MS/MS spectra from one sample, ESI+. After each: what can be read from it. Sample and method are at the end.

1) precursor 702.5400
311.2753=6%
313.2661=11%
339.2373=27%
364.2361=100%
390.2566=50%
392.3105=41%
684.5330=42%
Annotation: Best ion formula, uncertain: C39H77NO7P+. It comes off at 58.2 min.
Peaks:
684.5330: C39H75NO6P+ loss of H2O

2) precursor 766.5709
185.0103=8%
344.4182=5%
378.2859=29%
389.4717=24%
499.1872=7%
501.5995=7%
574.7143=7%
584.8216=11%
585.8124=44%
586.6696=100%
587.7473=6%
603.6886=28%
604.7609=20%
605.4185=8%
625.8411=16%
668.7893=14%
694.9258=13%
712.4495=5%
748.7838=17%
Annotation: Best ion formula, uncertain: C44H81NO7P+. Some main peaks are unassigned, so the spectrum may be mixed. It comes off at 58.3 min.

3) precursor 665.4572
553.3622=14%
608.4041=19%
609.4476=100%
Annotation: Best ion formula, uncertain: C42H64O4P+. What was isolated is the M+2 isotope of that ion. It comes off at 58.3 min.

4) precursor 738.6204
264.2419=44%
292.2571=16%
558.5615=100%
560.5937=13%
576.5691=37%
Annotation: Ion C44H84NO7+, likely [M+H-H2O]+ of C44H85NO8; structure open. This scan alone may not settle the call. It comes off at 58.3 min.
Peaks:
558.5615: C38H72NO+
576.5691: C38H74NO2+

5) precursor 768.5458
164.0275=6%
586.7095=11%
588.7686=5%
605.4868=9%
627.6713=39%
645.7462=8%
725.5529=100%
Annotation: Composition C41H80NNaO8P+; not identified further. This scan alone may not settle the call. Some main peaks are unassigned, so the spectrum may be mixed. It comes off at 58.4 min.

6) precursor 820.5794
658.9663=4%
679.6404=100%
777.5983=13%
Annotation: Composition C47H83NO8P+; not identified further. This scan alone may not settle the call. It comes off at 58.4 min.

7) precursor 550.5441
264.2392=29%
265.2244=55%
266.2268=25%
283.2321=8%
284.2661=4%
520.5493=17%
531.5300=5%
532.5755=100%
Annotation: Best ion formula, uncertain: C36H70NO2+. What was isolated is the M+2 isotope of that ion. It comes off at 58.5 min.

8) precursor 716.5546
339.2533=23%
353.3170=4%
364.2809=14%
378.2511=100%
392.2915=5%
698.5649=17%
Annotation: Composition C40H79NO7P+; not identified further. This scan alone may not settle the call. It comes off at 58.6 min.
Peaks:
339.2533: C20H35O4+
392.2915: C20H43NO4P+

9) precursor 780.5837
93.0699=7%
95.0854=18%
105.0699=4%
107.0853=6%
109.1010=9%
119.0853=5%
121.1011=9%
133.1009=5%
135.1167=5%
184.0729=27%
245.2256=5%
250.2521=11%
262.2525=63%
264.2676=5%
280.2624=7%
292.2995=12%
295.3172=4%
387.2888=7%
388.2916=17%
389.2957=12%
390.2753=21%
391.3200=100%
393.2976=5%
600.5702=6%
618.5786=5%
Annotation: Best ion formula, uncertain: C45H83NO7P+. This scan alone may not settle the call. It comes off at 58.7 min.
Peaks:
93.0699: C7H9+
95.0854: C7H11+
105.0699: C8H9+
107.0853: C8H11+
109.1010: C8H13+
119.0853: C9H11+
121.1011: C9H13+
133.1009: C10H13+
135.1167: C10H15+
184.0729: C5H15NO4P+
245.2256: C18H29+
250.2521: C17H32N+
262.2525: C18H32N+
264.2676: C18H34N+
280.2624: C18H34NO+
292.2995: C20H38N+
387.2888: C25H39O3+
390.2753: C20H41NO4P+
391.3200: C25H43O3+
393.2976: C24H41O4+
600.5702: C40H74NO2+
618.5786: C40H76NO3+

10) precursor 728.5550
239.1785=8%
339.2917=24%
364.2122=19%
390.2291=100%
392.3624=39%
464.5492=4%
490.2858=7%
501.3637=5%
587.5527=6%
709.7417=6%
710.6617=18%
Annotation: Best ion formula, uncertain: C41H79NO7P+. It comes off at 58.7 min.

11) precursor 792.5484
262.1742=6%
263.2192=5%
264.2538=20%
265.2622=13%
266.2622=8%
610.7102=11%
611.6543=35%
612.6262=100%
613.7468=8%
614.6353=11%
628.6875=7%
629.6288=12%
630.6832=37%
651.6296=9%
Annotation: Best ion formula, uncertain: C45H79NO8P+. This scan alone may not settle the call. Some main peaks are unassigned, so the spectrum may be mixed. It comes off at 58.7 min.

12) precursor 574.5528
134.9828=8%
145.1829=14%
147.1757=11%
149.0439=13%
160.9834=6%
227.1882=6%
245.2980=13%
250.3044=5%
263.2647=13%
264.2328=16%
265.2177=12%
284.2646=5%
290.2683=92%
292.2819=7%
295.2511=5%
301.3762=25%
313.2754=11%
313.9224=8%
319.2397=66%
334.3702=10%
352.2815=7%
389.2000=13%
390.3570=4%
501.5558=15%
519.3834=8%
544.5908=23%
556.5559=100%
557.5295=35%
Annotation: Best ion formula, uncertain: C38H72NO2+. Some main peaks are unassigned, so the spectrum may be mixed. It comes off at 58.9 min.

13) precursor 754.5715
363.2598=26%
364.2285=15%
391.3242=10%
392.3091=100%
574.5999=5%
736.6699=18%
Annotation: Best ion formula, uncertain: C43H81NO7P+. This scan alone may not settle the call. It comes off at 59.0 min.

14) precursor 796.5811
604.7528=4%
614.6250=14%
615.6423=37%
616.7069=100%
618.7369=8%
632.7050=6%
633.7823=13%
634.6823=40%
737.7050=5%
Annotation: Composition C45H83NO8P+; not identified further. This scan alone may not settle the call. Some main peaks are unassigned, so the spectrum may be mixed. It comes off at 59.0 min.

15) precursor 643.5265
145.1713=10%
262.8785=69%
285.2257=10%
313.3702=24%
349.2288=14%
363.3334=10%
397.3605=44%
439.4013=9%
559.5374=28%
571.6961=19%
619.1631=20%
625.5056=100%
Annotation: Composition C41H71O5+; not identified further. This scan alone may not settle the call. It comes off at 59.0 min.

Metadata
Source: Mus musculus
Instrument: LTQ Orbitrap Velos
Strain: C57BL/6J
Time: 2 days
Method: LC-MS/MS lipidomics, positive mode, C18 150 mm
Extract: MPLEx chloroform/methanol, lipid phase
Treatment: wild-type West Nile virus
Material: brain cortex
Project: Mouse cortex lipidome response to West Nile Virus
